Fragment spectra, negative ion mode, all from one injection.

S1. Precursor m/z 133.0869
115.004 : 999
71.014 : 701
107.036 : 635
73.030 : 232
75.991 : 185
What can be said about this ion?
Best ion formula, uncertain: C6H13O3-. Much of the strong signal is not assigned to this ion. It comes off at 12.7 min. CE 40.

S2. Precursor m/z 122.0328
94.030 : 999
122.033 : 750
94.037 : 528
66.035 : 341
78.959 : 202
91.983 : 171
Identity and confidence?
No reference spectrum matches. Formula: undetermined. Precursor loses CO to 94.037. It comes off at 12.8 min. CE 40.

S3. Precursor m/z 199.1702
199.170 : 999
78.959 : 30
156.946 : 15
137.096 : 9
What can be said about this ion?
Likely formula C12H24O2 ([M-H]-, ion C12H23O2-). It comes off at 12.8 min. CE 40.

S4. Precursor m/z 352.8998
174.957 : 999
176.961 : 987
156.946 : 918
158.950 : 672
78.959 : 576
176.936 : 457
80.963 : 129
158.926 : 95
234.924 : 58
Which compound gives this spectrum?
Reads as inorganic or metal-containing ion. The spectrum may be mixed. It comes off at 12.7 min. CE 40.

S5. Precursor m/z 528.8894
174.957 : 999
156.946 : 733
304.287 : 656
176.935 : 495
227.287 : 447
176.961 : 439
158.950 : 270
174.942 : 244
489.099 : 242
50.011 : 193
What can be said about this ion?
Reads as inorganic or metal-containing ion. It comes off at 12.7 min. CE 40.

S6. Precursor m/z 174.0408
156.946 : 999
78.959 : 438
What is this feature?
Best ion formula, uncertain: C6H8NO5-. Much of the strong signal is not assigned to this ion. It comes off at 12.8 min. CE 40.

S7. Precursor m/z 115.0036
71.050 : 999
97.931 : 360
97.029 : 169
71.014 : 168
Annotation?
Composition C4H3O4-; not identified further. The spectrum may be mixed. It comes off at 12.7 min. CE 40.

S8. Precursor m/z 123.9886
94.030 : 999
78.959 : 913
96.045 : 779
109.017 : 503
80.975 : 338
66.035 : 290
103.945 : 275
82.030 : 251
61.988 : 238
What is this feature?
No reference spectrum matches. Formula: undetermined. The spectrum may be mixed. It comes off at 12.7 min. CE 40.

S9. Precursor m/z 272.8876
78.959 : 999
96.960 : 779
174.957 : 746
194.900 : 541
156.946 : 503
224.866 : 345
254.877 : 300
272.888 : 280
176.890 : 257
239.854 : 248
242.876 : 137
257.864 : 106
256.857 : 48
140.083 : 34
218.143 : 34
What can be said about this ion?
Reads as inorganic or metal-containing ion. The spectrum may be mixed. It comes off at 12.8 min. CE 40.

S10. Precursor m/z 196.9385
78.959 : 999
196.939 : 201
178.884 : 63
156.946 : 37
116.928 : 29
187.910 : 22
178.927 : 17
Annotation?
Likely Medronic acid, O=P(O)(O)CP(=O)(O)O (CH6O6P2, [M+Na-2H]-). Class: Organic phosphonic acids and derivatives. Another ion of the same compound would help confirm this. It comes off at 12.8 min. CE 40.
Annotated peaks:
78.959 O3P- metaphosphate
196.939 precursor

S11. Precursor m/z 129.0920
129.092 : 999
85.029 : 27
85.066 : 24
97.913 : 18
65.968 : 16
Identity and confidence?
Likely formula C7H14O2 ([M-H]-, ion C7H13O2-). It comes off at 12.8 min. CE 40.
Annotated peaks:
85.029 C4H5O2- loss of C3H8
85.066 C5H9O- loss of C2H4O
129.092 precursor
Candidates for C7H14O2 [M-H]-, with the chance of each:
35% 2-methylhexanoic acid, CCCCC(C)C(=O)O
13% CCC(C)CCC(=O)O
9% alpha-ethyl valeric acid, CCCC(CC)C(=O)O
43% not listed

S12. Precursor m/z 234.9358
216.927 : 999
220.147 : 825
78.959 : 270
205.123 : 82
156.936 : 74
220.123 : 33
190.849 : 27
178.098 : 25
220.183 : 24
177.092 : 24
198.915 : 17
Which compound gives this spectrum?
Reads as inorganic or metal-containing ion. The spectrum may be mixed. It comes off at 12.7 min. CE 40.

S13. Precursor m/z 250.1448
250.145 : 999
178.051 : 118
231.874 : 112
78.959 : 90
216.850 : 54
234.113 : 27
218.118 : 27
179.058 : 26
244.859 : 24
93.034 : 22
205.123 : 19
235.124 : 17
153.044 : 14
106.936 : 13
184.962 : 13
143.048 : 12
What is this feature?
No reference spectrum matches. Formula: undetermined. Precursor loses CH4O to 218.118, CH3NO to 205.123. It comes off at 12.7 min. CE 40.

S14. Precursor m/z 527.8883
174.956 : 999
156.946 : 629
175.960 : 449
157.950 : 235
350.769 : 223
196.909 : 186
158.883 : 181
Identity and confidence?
Reads as inorganic or metal-containing ion. It comes off at 12.7 min. CE 40.

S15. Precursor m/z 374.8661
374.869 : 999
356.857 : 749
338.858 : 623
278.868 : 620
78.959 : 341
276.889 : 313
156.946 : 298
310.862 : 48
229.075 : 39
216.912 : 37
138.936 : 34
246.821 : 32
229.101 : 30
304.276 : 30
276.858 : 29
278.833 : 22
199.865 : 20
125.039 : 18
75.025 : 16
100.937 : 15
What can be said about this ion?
Reads as inorganic or metal-containing ion. The spectrum may be mixed. It comes off at 12.8 min. CE 40.

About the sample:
MS platform: Thermo Q Exactive HF-X Orbitrap
Preparation in this study: Tissue (10 mg) extracted in 80% methanol with heavy-labelled internal standards; HILIC ZIC-pHILIC pH 9; Q Exactive HF-X, positive/negative polarity switching, full MS; pooled QC injected regularly.
Sample: method: data-dependent MS/MS, negative mode; run type: pooled QC; chromatography: HILIC; SeQuant ZIC- pHILIC (150 x 2.1mm,5um); material: Brain
Project: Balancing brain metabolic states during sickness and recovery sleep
